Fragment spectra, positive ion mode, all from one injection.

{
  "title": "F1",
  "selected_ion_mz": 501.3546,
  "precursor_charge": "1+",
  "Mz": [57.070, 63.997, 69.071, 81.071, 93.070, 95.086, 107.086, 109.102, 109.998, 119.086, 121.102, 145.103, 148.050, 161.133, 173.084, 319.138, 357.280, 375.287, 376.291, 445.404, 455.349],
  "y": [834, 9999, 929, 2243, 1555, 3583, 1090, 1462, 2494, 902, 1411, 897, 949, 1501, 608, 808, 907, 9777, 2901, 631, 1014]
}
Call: Fragments with one fitting formula: 161.133 C12H17+, 119.086 C9H11+, 109.102 C8H13+, 107.086 C8H11+, 95.086 C7H11+, 93.070 C7H9+, 69.071 C5H9+, 57.070 C4H9+. Retention time: 512 s.

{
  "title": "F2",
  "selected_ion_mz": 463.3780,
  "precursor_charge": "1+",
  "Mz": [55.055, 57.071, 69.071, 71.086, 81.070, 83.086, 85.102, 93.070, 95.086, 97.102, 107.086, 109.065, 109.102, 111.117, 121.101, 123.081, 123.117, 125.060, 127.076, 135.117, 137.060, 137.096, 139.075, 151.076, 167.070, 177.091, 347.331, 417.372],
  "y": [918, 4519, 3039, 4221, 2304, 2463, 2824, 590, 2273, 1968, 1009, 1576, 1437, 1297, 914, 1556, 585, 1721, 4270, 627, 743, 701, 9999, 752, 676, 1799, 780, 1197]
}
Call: Fragments with one fitting formula: 151.076 C9H11O2+, 127.076 C7H11O2+, 125.060 C7H9O2+, 123.117 C9H15+, 123.081 C8H11O+, 111.117 C8H15+, 109.102 C8H13+, 109.065 C7H9O+, 107.086 C8H11+, 97.102 C7H13+, 95.086 C7H11+, 93.070 C7H9+, 85.102 C6H13+, 83.086 C6H11+, 81.070 C6H9+, 71.086 C5H11+, 69.071 C5H9+, 55.055 C4H7+. Retention time: 513 s.

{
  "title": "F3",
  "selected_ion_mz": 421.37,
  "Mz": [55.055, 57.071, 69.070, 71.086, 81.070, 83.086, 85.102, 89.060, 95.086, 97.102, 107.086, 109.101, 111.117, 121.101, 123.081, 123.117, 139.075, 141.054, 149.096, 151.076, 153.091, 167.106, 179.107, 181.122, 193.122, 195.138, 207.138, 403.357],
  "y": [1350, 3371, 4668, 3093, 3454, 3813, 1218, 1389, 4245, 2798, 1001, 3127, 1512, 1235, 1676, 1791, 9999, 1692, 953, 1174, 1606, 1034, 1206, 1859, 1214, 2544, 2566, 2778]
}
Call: Fragments with one fitting formula: 149.096 C10H13O+, 123.117 C9H15+, 123.081 C8H11O+, 111.117 C8H15+, 109.101 C8H13+, 107.086 C8H11+, 97.102 C7H13+, 95.086 C7H11+, 89.060 C4H9O2+, 85.102 C6H13+, 83.086 C6H11+, 81.070 C6H9+, 71.086 C5H11+, 69.070 C5H9+, 55.055 C4H7+. Retention time: 514 s.

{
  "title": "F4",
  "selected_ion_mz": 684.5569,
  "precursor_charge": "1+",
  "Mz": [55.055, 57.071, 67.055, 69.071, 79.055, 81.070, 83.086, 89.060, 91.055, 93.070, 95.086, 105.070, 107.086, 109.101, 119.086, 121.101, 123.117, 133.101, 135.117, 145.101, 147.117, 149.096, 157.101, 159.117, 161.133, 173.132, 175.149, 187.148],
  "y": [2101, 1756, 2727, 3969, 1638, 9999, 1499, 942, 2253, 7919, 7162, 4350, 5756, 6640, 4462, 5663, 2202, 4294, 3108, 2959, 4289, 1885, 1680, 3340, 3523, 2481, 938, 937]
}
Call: Fragments with one fitting formula: 173.132 C13H17+, 161.133 C12H17+, 159.117 C12H15+, 157.101 C12H13+, 149.096 C10H13O+, 123.117 C9H15+, 119.086 C9H11+, 109.101 C8H13+, 107.086 C8H11+, 105.070 C8H9+, 95.086 C7H11+, 93.070 C7H9+, 91.055 C7H7+, 89.060 C4H9O2+, 83.086 C6H11+, 81.070 C6H9+, 79.055 C6H7+, 67.055 C5H7+, 57.071 C4H9+, 55.055 C4H7+. Commonly read as 91.055 (benzyl or tropylium), though other structures fit. Retention time: 515 s.

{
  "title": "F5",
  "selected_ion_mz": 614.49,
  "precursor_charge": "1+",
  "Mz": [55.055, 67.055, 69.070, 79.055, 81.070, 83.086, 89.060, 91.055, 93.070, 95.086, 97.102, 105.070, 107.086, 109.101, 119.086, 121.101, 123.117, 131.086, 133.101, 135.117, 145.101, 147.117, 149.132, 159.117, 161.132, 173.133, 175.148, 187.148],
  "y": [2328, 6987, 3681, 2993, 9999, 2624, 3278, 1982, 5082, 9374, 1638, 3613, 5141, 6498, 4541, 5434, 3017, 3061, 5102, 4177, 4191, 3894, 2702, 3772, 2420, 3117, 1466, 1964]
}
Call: Fragments with one fitting formula: 173.133 C13H17+, 161.132 C12H17+, 159.117 C12H15+, 149.132 C11H17+, 131.086 C10H11+, 123.117 C9H15+, 119.086 C9H11+, 109.101 C8H13+, 107.086 C8H11+, 105.070 C8H9+, 97.102 C7H13+, 95.086 C7H11+, 93.070 C7H9+, 91.055 C7H7+, 89.060 C4H9O2+, 83.086 C6H11+, 81.070 C6H9+, 79.055 C6H7+, 69.070 C5H9+, 67.055 C5H7+. Commonly read as 91.055 (benzyl or tropylium), 89.060 (polyethylene glycol unit), though other structures fit. Retention time: 508 s.

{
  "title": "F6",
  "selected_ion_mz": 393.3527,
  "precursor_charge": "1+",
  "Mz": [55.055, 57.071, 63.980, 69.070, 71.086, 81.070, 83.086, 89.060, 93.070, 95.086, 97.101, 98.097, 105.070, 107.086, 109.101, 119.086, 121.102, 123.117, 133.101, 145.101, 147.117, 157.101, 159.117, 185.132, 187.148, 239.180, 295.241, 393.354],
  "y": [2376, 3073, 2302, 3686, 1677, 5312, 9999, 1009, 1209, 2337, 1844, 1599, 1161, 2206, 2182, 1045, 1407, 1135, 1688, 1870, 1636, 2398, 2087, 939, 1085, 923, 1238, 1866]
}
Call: Fragments with one fitting formula: 159.117 C12H15+, 157.101 C12H13+, 123.117 C9H15+, 119.086 C9H11+, 109.101 C8H13+, 107.086 C8H11+, 105.070 C8H9+, 98.097 C6H12N+, 97.101 C7H13+, 95.086 C7H11+, 93.070 C7H9+, 89.060 C4H9O2+, 83.086 C6H11+, 81.070 C6H9+, 71.086 C5H11+, 69.070 C5H9+. Retention time: 511 s.

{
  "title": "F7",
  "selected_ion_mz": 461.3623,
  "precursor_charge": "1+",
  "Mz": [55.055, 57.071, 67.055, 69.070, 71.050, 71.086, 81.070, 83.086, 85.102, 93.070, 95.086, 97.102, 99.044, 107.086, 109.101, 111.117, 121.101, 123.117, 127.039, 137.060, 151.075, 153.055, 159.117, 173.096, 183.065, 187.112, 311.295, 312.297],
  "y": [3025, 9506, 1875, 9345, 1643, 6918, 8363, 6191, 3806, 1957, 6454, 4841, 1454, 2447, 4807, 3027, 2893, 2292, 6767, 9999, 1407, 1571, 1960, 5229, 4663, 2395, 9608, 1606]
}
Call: Fragments with one fitting formula: 159.117 C12H15+, 153.055 C8H9O3+, 127.039 C6H7O3+, 123.117 C9H15+, 111.117 C8H15+, 109.101 C8H13+, 107.086 C8H11+, 99.044 C5H7O2+, 97.102 C7H13+, 95.086 C7H11+, 93.070 C7H9+, 85.102 C6H13+, 83.086 C6H11+, 81.070 C6H9+, 71.086 C5H11+, 71.050 C4H7O+, 69.070 C5H9+, 67.055 C5H7+. Retention time: 512 s.

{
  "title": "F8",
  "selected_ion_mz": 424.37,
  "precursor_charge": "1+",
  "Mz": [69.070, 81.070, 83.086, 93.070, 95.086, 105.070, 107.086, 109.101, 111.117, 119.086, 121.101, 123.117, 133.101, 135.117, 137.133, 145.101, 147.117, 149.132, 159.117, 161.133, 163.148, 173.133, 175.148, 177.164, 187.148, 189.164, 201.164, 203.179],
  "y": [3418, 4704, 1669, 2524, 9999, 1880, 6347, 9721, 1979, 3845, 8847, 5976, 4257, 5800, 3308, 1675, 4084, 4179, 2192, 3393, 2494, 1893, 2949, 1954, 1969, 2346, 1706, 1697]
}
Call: Fragments with one fitting formula: 173.133 C13H17+, 163.148 C12H19+, 161.133 C12H17+, 159.117 C12H15+, 149.132 C11H17+, 137.133 C10H17+, 123.117 C9H15+, 119.086 C9H11+, 111.117 C8H15+, 109.101 C8H13+, 107.086 C8H11+, 105.070 C8H9+, 95.086 C7H11+, 93.070 C7H9+, 83.086 C6H11+, 81.070 C6H9+, 69.070 C5H9+. Retention time: 514 s.

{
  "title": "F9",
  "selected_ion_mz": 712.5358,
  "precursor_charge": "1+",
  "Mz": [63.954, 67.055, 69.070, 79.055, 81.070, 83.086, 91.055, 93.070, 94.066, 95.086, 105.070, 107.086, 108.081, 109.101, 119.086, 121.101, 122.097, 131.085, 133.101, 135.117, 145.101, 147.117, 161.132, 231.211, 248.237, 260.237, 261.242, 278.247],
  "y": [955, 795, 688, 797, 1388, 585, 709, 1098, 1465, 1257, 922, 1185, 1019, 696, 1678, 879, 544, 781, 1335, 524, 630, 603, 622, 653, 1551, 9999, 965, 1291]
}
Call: Fragments with one fitting formula: 161.132 C12H17+, 131.085 C10H11+, 122.097 C8H12N+, 119.086 C9H11+, 109.101 C8H13+, 108.081 C7H10N+, 107.086 C8H11+, 105.070 C8H9+, 95.086 C7H11+, 94.066 C6H8N+, 93.070 C7H9+, 91.055 C7H7+, 83.086 C6H11+, 81.070 C6H9+, 79.055 C6H7+, 69.070 C5H9+, 67.055 C5H7+. Retention time: 514 s.

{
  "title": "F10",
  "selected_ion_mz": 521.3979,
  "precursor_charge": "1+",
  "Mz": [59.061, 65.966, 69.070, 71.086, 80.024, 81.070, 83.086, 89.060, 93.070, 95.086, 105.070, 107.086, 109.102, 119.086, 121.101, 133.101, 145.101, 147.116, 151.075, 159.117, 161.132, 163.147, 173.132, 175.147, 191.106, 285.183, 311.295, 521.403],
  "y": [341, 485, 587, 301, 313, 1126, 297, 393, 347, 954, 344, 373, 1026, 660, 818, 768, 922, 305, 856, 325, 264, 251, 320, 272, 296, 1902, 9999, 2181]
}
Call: Fragments with one fitting formula: 119.086 C9H11+, 109.102 C8H13+, 95.086 C7H11+, 81.070 C6H9+, 69.070 C5H9+. Retention time: 510 s.

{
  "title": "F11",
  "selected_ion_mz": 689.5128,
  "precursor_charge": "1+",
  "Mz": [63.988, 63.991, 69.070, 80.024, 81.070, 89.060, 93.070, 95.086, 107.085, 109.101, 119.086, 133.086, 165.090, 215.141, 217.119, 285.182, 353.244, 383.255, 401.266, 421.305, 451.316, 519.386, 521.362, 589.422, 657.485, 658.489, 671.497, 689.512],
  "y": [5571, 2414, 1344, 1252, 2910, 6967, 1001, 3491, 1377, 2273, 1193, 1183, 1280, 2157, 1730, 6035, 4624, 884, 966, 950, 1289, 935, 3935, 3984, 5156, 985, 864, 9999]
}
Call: Fragments with one fitting formula: 119.086 C9H11+, 109.101 C8H13+, 107.085 C8H11+, 95.086 C7H11+, 93.070 C7H9+, 89.060 C4H9O2+, 81.070 C6H9+, 80.024 C3H2N3+, 69.070 C5H9+. Commonly read as 89.060 (polyethylene glycol unit), though other structures fit. Retention time: 515 s.

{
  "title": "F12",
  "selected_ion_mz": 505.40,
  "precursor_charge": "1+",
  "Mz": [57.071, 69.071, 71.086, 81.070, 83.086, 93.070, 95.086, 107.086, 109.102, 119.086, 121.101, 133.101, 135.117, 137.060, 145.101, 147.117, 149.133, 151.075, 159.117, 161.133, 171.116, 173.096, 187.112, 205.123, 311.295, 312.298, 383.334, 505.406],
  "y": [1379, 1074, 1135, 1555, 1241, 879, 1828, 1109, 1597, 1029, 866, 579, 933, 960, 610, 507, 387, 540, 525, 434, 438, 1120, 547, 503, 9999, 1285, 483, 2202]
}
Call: Fragments with one fitting formula: 159.117 C12H15+, 137.060 C8H9O2+, 119.086 C9H11+, 109.102 C8H13+, 107.086 C8H11+, 95.086 C7H11+, 93.070 C7H9+, 83.086 C6H11+, 81.070 C6H9+, 71.086 C5H11+, 69.071 C5H9+, 57.071 C4H9+. Retention time: 511 s.

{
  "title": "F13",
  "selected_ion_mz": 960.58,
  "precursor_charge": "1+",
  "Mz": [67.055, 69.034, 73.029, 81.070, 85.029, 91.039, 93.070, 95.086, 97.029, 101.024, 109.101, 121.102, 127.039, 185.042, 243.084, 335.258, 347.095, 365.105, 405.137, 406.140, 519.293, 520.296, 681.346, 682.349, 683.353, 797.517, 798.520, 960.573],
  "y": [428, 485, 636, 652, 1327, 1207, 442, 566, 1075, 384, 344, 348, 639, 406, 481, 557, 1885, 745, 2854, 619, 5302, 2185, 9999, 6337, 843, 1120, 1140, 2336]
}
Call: Fragments with one fitting formula: 127.039 C6H7O3+, 97.029 C5H5O2+, 95.086 C7H11+, 91.039 C3H7O3+, 85.029 C4H5O2+, 81.070 C6H9+, 73.029 C3H5O2+. Retention time: 508 s.

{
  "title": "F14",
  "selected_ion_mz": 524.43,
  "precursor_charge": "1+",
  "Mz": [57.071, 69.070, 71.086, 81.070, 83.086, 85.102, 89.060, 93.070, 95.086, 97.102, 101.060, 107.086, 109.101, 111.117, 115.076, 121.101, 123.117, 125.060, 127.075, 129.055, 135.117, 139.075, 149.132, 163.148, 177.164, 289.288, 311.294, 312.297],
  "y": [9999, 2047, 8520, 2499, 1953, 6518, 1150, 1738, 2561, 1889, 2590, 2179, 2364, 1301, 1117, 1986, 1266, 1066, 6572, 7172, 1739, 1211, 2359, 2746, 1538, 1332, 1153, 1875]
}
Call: Fragments with one fitting formula: 163.148 C12H19+, 149.132 C11H17+, 129.055 C6H9O3+, 127.075 C7H11O2+, 125.060 C7H9O2+, 123.117 C9H15+, 115.076 C6H11O2+, 111.117 C8H15+, 109.101 C8H13+, 107.086 C8H11+, 101.060 C5H9O2+, 97.102 C7H13+, 95.086 C7H11+, 93.070 C7H9+, 89.060 C4H9O2+, 85.102 C6H13+, 83.086 C6H11+, 81.070 C6H9+, 71.086 C5H11+, 69.070 C5H9+. Retention time: 512 s.

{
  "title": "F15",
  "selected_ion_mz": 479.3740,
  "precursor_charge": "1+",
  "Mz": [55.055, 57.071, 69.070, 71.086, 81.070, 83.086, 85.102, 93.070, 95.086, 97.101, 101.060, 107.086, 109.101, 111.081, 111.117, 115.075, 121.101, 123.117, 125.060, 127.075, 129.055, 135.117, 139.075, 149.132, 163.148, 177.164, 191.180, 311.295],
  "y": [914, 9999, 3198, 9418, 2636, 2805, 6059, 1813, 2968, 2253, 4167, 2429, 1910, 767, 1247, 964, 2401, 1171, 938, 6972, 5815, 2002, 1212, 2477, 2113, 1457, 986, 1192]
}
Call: Fragments with one fitting formula: 163.148 C12H19+, 149.132 C11H17+, 129.055 C6H9O3+, 127.075 C7H11O2+, 125.060 C7H9O2+, 123.117 C9H15+, 115.075 C6H11O2+, 111.117 C8H15+, 111.081 C7H11O+, 109.101 C8H13+, 107.086 C8H11+, 101.060 C5H9O2+, 97.101 C7H13+, 95.086 C7H11+, 93.070 C7H9+, 85.102 C6H13+, 83.086 C6H11+, 81.070 C6H9+, 71.086 C5H11+, 69.070 C5H9+, 55.055 C4H7+. Retention time: 512 s.

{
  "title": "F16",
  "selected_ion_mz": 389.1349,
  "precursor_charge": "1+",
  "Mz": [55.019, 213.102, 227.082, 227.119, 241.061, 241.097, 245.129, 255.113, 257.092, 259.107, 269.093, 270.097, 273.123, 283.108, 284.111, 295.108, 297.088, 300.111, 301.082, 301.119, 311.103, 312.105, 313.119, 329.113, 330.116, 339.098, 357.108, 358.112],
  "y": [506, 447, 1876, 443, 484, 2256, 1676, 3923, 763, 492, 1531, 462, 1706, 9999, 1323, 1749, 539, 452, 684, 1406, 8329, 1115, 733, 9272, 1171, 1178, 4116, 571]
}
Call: No annotation. Retention time: 510 s.

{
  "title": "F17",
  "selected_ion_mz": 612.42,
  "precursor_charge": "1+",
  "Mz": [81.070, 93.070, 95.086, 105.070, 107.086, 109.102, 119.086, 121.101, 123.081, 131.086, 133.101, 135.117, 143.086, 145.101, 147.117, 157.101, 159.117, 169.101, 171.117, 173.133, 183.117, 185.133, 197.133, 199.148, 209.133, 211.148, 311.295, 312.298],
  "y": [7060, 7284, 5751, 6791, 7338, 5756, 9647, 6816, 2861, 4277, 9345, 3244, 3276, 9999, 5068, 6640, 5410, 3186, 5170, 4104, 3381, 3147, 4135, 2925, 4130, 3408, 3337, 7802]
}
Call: Fragments with one fitting formula: 173.133 C13H17+, 171.117 C13H15+, 169.101 C13H13+, 159.117 C12H15+, 157.101 C12H13+, 143.086 C11H11+, 131.086 C10H11+, 123.081 C8H11O+, 119.086 C9H11+, 109.102 C8H13+, 107.086 C8H11+, 105.070 C8H9+, 95.086 C7H11+, 93.070 C7H9+, 81.070 C6H9+. Retention time: 506 s.

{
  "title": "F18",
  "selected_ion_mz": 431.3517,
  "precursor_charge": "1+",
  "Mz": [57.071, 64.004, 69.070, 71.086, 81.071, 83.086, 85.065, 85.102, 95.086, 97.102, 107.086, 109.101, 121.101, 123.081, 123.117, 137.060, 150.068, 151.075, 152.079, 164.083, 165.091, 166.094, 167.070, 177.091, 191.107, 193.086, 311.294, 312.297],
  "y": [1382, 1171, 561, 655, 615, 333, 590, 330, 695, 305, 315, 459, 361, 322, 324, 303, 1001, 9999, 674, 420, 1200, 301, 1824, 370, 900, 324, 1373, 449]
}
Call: Fragments with one fitting formula: 95.086 C7H11+, 85.065 C5H9O+, 81.071 C6H9+, 71.086 C5H11+, 69.070 C5H9+, 57.071 C4H9+. Retention time: 511 s.

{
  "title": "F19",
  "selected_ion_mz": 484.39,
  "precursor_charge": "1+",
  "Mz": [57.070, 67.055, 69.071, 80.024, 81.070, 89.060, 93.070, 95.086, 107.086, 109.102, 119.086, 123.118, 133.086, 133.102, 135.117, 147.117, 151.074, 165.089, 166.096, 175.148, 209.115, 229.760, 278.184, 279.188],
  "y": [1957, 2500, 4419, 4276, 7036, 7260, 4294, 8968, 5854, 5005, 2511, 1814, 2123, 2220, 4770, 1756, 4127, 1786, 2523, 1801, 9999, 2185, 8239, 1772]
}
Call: Fragments with one fitting formula: 123.118 C9H15+, 119.086 C9H11+, 109.102 C8H13+, 107.086 C8H11+, 95.086 C7H11+, 93.070 C7H9+, 89.060 C4H9O2+, 81.070 C6H9+, 80.024 C3H2N3+, 69.071 C5H9+, 67.055 C5H7+, 57.070 C4H9+. Commonly read as 89.060 (polyethylene glycol unit), though other structures fit. Retention time: 507 s.

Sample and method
Organism: Euphorbiaceae
Mass spectrometer: Q-Exactive Plus
Preparation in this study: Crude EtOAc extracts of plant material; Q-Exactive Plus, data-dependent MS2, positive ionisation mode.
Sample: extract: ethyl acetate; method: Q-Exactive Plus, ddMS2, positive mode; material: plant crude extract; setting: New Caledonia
Study: New Caledonian Euphorbiaceae part1
Repository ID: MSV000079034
